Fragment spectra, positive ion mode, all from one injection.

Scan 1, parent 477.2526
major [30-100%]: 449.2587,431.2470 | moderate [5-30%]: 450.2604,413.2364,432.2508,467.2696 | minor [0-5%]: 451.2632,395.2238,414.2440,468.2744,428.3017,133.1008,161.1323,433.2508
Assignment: Precursor loses CO to 449.2587, CH2O2 to 431.2470. Candidate ion formulas, none certain: C25H38N2O5P+ (64% of fragment height). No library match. It comes off at 339 s.

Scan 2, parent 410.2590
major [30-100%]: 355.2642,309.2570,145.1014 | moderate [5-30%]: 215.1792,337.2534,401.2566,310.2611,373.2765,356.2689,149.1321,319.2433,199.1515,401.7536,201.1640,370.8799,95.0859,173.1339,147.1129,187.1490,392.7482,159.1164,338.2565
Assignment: Low-mass fragments fit 149.1321 C11H17+, 147.1129 C6H15N2O2+, 145.1014 C11H13+, 95.0859 C7H11+. No confident formula. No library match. It comes off at 357 s.

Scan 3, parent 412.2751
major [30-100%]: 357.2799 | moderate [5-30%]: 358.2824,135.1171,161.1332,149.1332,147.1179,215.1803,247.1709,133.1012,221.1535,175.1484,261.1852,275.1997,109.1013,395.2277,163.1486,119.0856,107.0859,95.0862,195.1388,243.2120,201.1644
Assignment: Low-mass fragments fit 163.1486 C12H19+, 161.1332 C12H17+, 149.1332 C11H17+, 135.1171 C10H15+, 133.1012 C10H13+, 119.0856 C9H11+, 109.1013 C8H13+, 107.0859 C8H11+, 95.0862 C7H11+. No confident formula. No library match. It comes off at 376 s.

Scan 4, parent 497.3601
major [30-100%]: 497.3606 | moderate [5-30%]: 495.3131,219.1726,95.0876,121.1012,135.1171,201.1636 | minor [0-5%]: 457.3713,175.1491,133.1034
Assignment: Low-mass fragments fit 135.1171 C10H15+, 121.1012 C9H13+. No confident formula. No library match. It comes off at 397 s.

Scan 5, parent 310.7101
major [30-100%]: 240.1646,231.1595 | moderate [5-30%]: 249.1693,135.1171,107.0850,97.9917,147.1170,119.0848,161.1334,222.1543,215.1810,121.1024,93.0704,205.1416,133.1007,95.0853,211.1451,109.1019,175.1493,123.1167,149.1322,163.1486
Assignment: Low-mass fragments fit 109.1019 C8H13+, 107.0850 C8H11+, 95.0853 C7H11+, 93.0704 C7H9+. No confident formula. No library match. It comes off at 449 s.

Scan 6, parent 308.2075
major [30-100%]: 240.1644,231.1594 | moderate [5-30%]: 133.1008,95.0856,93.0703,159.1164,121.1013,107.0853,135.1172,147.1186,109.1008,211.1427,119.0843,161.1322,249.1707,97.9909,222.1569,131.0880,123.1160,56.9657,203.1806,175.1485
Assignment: Low-mass fragments fit 161.1322 C12H17+, 133.1008 C10H13+, 109.1008 C8H13+, 107.0853 C8H11+, 95.0856 C7H11+, 93.0703 C7H9+. No confident formula. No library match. It comes off at 450 s.

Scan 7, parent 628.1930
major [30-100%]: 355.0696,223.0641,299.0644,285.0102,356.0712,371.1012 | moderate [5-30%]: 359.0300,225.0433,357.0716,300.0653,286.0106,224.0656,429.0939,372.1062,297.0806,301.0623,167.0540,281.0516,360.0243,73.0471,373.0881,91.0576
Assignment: Reads as siloxane background ion. It comes off at 552 s.

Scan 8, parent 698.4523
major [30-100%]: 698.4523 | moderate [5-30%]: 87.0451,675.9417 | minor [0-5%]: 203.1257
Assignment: Reads as siloxane background ion. A better scan would help confirm this. It comes off at 578 s.

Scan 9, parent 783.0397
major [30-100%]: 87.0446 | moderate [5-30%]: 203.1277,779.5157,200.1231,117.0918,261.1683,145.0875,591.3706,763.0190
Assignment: Low-mass fragments fit 117.0918 C6H13O2+, 87.0446 C4H7O2+. No confident formula. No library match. It comes off at 608 s.

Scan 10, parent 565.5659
major [30-100%]: 282.2801 [C18H36NO+],310.3113 [C20H40NO+],299.3071 [C18H39N2O+] | moderate [5-30%]: 327.3386 [C20H43N2O+],311.3127,283.2844,281.2965 [C18H37N2+],309.3281 [C20H41N2+],429.3318,226.9524,565.5632 [C36H73N2O2+ precursor],158.9679,300.3050,328.3389,563.3700
Assignment: Likely N-[2-(hexadecanoylamino)ethyl]octadecanamide, CCCCCCCCCCCCCCCCCC(=O)NCCNC(=O)CCCCCCCCCCCCCCC or a close isomer (C36H72N2O2, [M+H]+). Likely class: Fatty Acyls. It comes off at 614 s.
Chance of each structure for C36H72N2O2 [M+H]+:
- N-[2-(hexadecanoylamino)ethyl]octadecanamide, CCCCCCCCCCCCCCCCCC(=O)NCCNC(=O)CCCCCCCCCCCCCCC, p=0.73
- not listed, p=0.27

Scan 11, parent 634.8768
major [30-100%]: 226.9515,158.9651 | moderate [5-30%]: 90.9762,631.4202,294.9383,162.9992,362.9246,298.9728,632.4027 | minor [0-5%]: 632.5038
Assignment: Reads as inorganic or metal-containing ion. It comes off at 677 s.

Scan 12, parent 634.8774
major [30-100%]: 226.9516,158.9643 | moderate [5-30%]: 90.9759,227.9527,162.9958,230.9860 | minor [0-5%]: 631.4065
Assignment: Reads as inorganic or metal-containing ion. It comes off at 685 s.

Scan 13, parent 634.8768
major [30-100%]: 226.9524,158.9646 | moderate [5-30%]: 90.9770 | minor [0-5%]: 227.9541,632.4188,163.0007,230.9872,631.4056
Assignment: Reads as inorganic or metal-containing ion. It comes off at 687 s.

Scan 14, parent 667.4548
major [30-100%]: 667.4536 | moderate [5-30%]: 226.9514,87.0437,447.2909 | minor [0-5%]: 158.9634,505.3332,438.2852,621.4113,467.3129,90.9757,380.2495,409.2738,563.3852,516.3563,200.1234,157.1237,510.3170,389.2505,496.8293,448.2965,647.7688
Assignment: Precursor loses C2H6O to 621.4113. Low-mass fragments fit 87.0437 C4H7O2+. No confident formula. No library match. It comes off at 690 s.

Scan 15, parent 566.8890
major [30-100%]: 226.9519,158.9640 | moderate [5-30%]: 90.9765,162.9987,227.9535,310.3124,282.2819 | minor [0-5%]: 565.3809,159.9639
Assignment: Reads as inorganic or metal-containing ion. It comes off at 698 s.

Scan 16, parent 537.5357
major [30-100%]: 282.2800 [C18H36NO+] | moderate [5-30%]: 283.2835,299.3057 [C18H39N2O+],281.2970,300.3125 | minor [0-5%]: 129.9874,284.2865,162.9998,537.5320 [C34H69N2O2+ precursor],132.9877,226.9512,158.9641
Assignment: [M+H]+ of C34H68N2O2; a weak lead is N-[2-(hexadecanoylamino)ethyl]hexadecanamide, CCCCCCCCCCCCCCCC(=O)NCCNC(=O)CCCCCCCCCCCCCCC or something close to it. Likely class: Fatty Acyls. It comes off at 701 s.
Chance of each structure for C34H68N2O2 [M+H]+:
- N-[2-(hexadecanoylamino)ethyl]hexadecanamide, CCCCCCCCCCCCCCCC(=O)NCCNC(=O)CCCCCCCCCCCCCCC, p=0.67
- not listed, p=0.33

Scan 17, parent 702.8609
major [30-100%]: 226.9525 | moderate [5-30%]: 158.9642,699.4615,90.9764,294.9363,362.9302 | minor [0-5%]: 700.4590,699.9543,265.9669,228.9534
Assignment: Reads as salt cluster ion (C7H14O21P2Na9+). It comes off at 702 s.

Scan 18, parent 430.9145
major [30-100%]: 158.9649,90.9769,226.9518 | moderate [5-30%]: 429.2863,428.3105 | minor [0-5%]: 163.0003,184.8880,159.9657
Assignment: Reads as salt cluster ion (C6H6O12Na7+). It comes off at 704 s.

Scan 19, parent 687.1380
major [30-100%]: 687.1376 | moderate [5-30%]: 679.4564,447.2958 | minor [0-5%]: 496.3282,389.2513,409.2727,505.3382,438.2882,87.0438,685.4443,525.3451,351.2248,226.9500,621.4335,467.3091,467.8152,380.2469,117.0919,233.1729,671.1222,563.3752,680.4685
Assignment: Low-mass fragments fit 117.0919 C6H13O2+, 87.0438 C4H7O2+. No confident formula. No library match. It comes off at 714 s.

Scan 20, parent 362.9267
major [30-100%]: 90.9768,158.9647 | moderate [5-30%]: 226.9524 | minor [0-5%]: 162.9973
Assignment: Reads as inorganic or metal-containing ion. It comes off at 720 s.

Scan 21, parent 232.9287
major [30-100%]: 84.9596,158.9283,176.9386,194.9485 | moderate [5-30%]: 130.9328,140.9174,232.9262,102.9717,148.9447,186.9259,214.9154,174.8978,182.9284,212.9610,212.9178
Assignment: Reads as inorganic or metal-containing ion. It comes off at 741 s.

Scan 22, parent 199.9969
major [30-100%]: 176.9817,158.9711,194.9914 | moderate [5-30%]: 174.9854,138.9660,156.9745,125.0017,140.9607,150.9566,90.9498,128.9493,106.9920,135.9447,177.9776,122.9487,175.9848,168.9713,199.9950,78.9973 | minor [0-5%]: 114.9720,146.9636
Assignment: Reads as inorganic or metal-containing ion. It comes off at 747 s.

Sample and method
Source: Mus musculus
MS platform: maXis
Preparation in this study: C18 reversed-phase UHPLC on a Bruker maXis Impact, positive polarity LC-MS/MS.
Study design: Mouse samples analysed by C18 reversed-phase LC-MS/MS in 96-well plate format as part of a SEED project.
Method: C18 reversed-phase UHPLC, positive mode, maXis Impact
Project: SEED - select analysis files
Accession: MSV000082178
